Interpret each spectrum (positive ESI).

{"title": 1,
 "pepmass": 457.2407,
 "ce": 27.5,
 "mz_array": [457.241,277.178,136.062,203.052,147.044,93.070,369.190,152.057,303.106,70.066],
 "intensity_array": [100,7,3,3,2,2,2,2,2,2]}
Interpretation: Losses from the precursor: C6H12O6 to 277.178. Low-mass fragments fit 136.062 C5H6N5+. Possible markers: 136.062 (protonated adenine).

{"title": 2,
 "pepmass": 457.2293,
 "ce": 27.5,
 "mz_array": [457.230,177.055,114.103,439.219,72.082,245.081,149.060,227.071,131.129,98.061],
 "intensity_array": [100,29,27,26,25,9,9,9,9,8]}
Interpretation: Losses from the precursor: H2O to 439.219. Ranked ion formulas (unconfirmed): C20H33N4O8+, score 0.57. If right, neutral C20H32N4O8, [M+H]+. Assuming C20H33N4O8+: peaks explained: 439.219 C20H31N4O7+, 245.081 C14H13O4+, 227.071 C14H11O3+, 177.055 C10H9O3+, 149.060 C9H9O2+, 131.129 C5H15N4+, 114.103 C5H12N3+, 98.061 C5H8NO+, 72.082 C4H10N+.

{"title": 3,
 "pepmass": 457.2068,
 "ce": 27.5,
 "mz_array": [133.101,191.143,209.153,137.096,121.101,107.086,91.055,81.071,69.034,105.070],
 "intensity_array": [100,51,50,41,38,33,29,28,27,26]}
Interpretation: Losses from the precursor: C12H20O10 to 133.101. Low-mass fragments fit 137.096 C9H13O+, 133.101 C10H13+, 121.101 C9H13+, 107.086 C8H11+, 105.070 C8H9+, 91.055 C7H7+. Possible markers: 91.055 (benzyl or tropylium).

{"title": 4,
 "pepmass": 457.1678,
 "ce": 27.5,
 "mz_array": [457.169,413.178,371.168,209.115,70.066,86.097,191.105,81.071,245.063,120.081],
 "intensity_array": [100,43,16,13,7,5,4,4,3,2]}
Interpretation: Losses from the precursor: CO2 to 413.178, C3H2O3 to 371.168. Low-mass fragments fit 120.081 C8H10N+.

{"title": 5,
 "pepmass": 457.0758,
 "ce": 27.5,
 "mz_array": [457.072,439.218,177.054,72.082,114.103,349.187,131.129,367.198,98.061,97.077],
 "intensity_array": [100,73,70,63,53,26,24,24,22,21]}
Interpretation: Low-mass fragments fit 131.129 C5H15N4+, 114.103 C5H12N3+, 98.061 C5H8NO+.

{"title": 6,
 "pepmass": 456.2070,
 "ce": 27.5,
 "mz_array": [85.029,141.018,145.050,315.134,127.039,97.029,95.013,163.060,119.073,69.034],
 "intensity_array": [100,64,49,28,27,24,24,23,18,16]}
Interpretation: Low-mass fragments fit 163.060 C6H11O5+, 145.050 C6H9O4+, 141.018 C6H5O4+, 127.039 C6H7O3+, 97.029 C5H5O2+. Possible markers: 163.060 (hexose oxonium).

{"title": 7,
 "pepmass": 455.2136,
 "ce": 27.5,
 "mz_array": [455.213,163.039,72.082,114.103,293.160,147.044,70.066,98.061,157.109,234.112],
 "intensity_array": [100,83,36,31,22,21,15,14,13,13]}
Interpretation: C20H31N4O8+; most likely C20H30N4O8 as [M+H]+. No structure assigned. (p = 0.77).
Fragment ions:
  70.066 C4H8N+
  72.082 C4H10N+
  98.061 C5H8NO+
  114.103 C5H12N3+
  147.044 C9H7O2+
  157.109 C6H13N4O+
  163.039 C9H7O3+
  234.112 C13H16NO3+
  293.160 C13H25O7+
  455.213 precursor

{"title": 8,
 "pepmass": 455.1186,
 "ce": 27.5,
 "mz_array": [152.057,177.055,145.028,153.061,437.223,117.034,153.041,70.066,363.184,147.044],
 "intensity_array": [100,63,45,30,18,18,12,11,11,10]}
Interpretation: Unknown.

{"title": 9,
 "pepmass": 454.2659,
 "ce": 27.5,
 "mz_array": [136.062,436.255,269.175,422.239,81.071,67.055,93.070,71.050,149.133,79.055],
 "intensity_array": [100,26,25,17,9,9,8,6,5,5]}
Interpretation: Tentative composition C21H36N5O6+. (p = 0.83).
Fragment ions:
  67.055 C5H7+
  71.050 C4H7O+
  79.055 C6H7+
  81.071 C6H9+
  93.070 C7H9+
  136.062 C5H6N5+
  149.133 C11H17+
  269.175 C15H25O4+
  422.239 C20H32N5O5+ (loss of CH4O)
  436.255 C21H34N5O5+ (loss of H2O)

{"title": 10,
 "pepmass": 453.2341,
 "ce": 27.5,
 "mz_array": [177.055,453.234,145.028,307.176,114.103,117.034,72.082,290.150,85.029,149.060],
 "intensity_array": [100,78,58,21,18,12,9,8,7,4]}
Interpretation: C21H33N4O7+; most likely C21H32N4O7 as [M+H]+. No structure assigned. (p = 0.83).
Fragment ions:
  72.082 C4H10N+
  85.029 C4H5O2+
  114.103 C5H12N3+
  117.034 C8H5O+
  145.028 C9H5O2+
  149.060 C9H9O2+
  177.055 C10H9O3+
  290.150 C15H20N3O3+
  307.176 C15H23N4O3+
  453.234 precursor
Ranked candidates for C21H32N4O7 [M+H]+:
  COc1cc(C=CC(=O)NCCCCNC(=N)N)ccc1OC1OC(C)C(O)C(O)C1O (in silico), p=15%
  other, p=85%

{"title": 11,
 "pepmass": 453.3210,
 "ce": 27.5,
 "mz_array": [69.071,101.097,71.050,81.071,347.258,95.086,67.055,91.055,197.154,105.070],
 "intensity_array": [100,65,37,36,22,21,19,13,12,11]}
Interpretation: Tentative composition C26H45O6+. (p = 0.70).
Fragment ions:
  67.055 C5H7+
  69.071 C5H9+
  71.050 C4H7O+
  81.071 C6H9+
  91.055 C7H7+
  95.086 C7H11+
  101.097 C6H13O+
  105.070 C8H9+
  197.154 C12H21O2+
  347.258 C22H35O3+

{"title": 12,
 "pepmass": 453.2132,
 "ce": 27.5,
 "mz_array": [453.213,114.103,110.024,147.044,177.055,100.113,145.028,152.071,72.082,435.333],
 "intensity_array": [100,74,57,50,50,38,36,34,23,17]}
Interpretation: C24H29N4O5+; most likely C24H28N4O5 as [M+H]+. No structure assigned. (p = 0.78).
Fragment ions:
  72.082 C4H10N+
  100.113 C6H14N+
  110.024 C5H4NO2+
  114.103 C5H12N3+
  145.028 C9H5O2+
  147.044 C9H7O2+
  152.071 C8H10NO2+
  177.055 C10H9O3+
  453.213 precursor

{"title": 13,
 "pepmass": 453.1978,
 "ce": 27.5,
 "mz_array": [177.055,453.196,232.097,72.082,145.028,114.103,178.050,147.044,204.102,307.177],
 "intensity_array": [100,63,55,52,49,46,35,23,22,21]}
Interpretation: Low-mass fragments fit 114.103 C5H12N3+.

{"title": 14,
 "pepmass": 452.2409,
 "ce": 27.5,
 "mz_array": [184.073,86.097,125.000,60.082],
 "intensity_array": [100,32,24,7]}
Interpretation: Tentatively the lipid LPC 12:2;O (C20H38NO8P, [M+H]+). (p = 0.77).
Fragment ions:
  60.082 C3H10N+
  86.097 C5H12N+
  125.000 C2H6O4P+
  184.073 C5H15NO4P+

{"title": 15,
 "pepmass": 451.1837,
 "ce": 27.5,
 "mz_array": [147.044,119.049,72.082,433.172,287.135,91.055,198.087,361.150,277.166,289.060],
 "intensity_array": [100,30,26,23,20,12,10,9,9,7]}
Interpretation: No annotation.

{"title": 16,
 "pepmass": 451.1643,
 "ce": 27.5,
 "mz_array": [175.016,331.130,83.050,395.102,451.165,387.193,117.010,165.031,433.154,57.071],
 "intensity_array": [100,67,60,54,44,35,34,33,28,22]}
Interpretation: Tentative composition C19H33O8P2+. (p = 0.61).
Fragment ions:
  57.071 C4H9+
  83.050 C5H7O+
  165.031 C5H10O4P+
  175.016 C6H8O4P+
  395.102 C15H25O8P2+ (loss of C4H8)
  433.154 C19H31O7P2+ (loss of H2O)
  451.165 precursor

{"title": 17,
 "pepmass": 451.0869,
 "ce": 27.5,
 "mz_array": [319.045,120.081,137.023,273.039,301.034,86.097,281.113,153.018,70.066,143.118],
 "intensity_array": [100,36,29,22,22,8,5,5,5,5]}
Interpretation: Losses from the precursor: C5H8O4 to 319.045. Low-mass fragments fit 120.081 C8H10N+. Possible markers: 120.081 (phenylalanine immonium).

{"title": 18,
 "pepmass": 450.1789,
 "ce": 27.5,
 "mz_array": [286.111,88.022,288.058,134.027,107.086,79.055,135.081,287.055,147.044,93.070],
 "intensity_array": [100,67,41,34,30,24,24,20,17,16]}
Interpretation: Low-mass fragments fit 135.081 C9H11O+, 107.086 C8H11+, 93.070 C7H9+.

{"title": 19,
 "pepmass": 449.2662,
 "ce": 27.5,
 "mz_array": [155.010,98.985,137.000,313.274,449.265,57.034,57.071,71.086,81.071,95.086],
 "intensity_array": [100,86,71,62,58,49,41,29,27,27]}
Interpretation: Low-mass fragments fit 95.086 C7H11+. Ranked ion formulas (unconfirmed): C22H42O7P+, score 0.34.

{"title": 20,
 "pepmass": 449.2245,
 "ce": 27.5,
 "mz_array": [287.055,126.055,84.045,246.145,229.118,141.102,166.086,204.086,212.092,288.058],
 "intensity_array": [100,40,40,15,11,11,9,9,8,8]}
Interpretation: C18H33N4O9+; most likely C18H32N4O9 as [M+H]+. No structure assigned. (p = 0.93).
Fragment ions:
  84.045 C4H6NO+
  126.055 C6H8NO2+
  141.102 C7H13N2O+
  166.086 C9H12NO2+
  204.086 C8H14NO5+
  212.092 C10H14NO4+
  229.118 C10H17N2O4+
  246.145 C10H20N3O4+
Ranked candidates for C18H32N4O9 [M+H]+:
  CCC(C)C(NC(=O)C(N)CC(=O)NC1OC(CO)C(O)C(O)C1NC(C)=O)C(=O)O (in silico), p=9%
  CC(=O)NC1C(NC(=O)CC(N)C(=O)NC(CC(C)C)C(=O)O)OC(CO)C(O)C1O (in silico), p=3%
  other, p=88%

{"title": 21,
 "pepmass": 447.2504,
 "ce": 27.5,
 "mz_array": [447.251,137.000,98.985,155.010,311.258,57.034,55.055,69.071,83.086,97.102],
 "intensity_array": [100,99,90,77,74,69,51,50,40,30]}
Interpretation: Low-mass fragments fit 97.102 C7H13+. Ranked ion formulas (unconfirmed): C22H40O7P+, score 0.21.

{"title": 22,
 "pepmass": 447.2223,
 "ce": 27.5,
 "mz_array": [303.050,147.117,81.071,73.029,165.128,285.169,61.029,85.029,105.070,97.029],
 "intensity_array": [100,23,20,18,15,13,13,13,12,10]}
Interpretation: The ion is C21H35O10+. (p = 0.94).
Fragment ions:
  61.029 C2H5O2+
  73.029 C3H5O2+
  81.071 C6H9+
  85.029 C4H5O2+
  97.029 C5H5O2+
  105.070 C8H9+
  147.117 C11H15+
  165.128 C11H17O+
  285.169 C15H25O5+

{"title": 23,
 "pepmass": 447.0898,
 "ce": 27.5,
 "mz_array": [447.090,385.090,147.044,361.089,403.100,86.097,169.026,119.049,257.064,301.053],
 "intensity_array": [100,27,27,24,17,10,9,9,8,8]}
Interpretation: Losses from the precursor: CO2 to 403.100, C3H2O3 to 361.089.

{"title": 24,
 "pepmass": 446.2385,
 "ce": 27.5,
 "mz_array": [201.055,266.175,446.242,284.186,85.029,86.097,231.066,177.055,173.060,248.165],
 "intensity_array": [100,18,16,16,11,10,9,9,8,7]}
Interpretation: Tentative composition C21H36NO9+. (p = 0.57).
Fragment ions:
  85.029 C4H5O2+
  86.097 C5H12N+
  173.060 C11H9O2+
  177.055 C10H9O3+
  201.055 C12H9O3+
  231.066 C13H11O4+
  248.165 C15H22NO2+
  266.175 C15H24NO3+
  284.186 C15H26NO4+
  446.242 precursor

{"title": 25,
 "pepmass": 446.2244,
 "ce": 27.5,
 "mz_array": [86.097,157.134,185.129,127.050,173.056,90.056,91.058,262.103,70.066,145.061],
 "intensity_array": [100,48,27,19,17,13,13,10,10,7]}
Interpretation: Tentative composition C18H32N5O8+. (p = 0.77).
Fragment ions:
  70.066 C4H8N+
  86.097 C5H12N+
  90.056 C3H8NO2+
  127.050 C5H7N2O2+
  145.061 C5H9N2O3+
  157.134 C8H17N2O+
  173.056 C6H9N2O4+
  185.129 C9H17N2O2+
  262.103 C9H16N3O6+

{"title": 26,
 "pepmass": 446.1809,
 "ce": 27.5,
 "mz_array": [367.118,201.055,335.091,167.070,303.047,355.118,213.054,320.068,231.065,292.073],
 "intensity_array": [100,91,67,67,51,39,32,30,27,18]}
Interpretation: Tentative composition C23H28NO8+. (p = 0.80).
Fragment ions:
  167.070 C9H11O3+
  201.055 C12H9O3+
  213.054 C13H9O3+
  231.065 C13H11O4+
  335.091 C20H15O5+
  355.118 C20H19O6+ (loss of C3H9NO2)
  367.118 C21H19O6+ (loss of C2H9NO2)

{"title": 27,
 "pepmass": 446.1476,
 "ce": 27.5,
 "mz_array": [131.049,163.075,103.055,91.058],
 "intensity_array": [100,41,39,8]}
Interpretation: Low-mass fragments fit 103.055 C8H7+. Ranked ion formulas (unconfirmed): C19H28NO9S+, score 0.40; C22H25ClN3O5+, score 0.11.

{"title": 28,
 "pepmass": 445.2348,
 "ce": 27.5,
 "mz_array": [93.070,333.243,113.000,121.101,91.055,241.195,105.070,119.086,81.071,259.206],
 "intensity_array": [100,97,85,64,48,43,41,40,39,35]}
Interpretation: C22H38O7P+; most likely C22H37O7P as [M+H]+. No structure assigned. (p = 0.82).
Fragment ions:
  81.071 C6H9+
  91.055 C7H7+
  93.070 C7H9+
  105.070 C8H9+
  113.000 CH6O4P+
  119.086 C9H11+
  121.101 C9H13+
  241.195 C18H25+
  259.206 C18H27O+
  333.243 C21H33O3+
Ranked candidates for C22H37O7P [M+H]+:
  CCC=CCC=CCC=CCC=CCCCCC(=O)OCC(O)COP(=O)(O)OC (in silico), p=8%
  CCC=CCC=CCC=CCC=CCCCCC(=O)OC(CO)COP(=O)(O)OC (in silico), p=3%
  other, p=89%

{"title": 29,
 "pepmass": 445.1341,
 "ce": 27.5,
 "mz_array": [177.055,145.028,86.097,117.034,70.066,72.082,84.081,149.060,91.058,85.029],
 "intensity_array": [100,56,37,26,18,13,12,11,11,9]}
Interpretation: No annotation.

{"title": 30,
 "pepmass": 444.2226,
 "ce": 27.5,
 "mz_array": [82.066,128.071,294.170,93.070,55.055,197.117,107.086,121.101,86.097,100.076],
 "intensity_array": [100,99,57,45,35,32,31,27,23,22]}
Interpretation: Tentative composition C21H34NO9+. (p = 0.78).
Fragment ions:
  55.055 C4H7+
  82.066 C5H8N+
  86.097 C5H12N+
  93.070 C7H9+
  100.076 C5H10NO+
  107.086 C8H11+
  121.101 C9H13+
  128.071 C6H10NO2+
  197.117 C11H17O3+
  294.170 C16H24NO4+

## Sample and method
Organism listed for the study: Albizia julibrissin
MS platform: Q Exactive
Data set: Reference metabolome of Albizia julibrissin, several tissues, redundant spectra removed
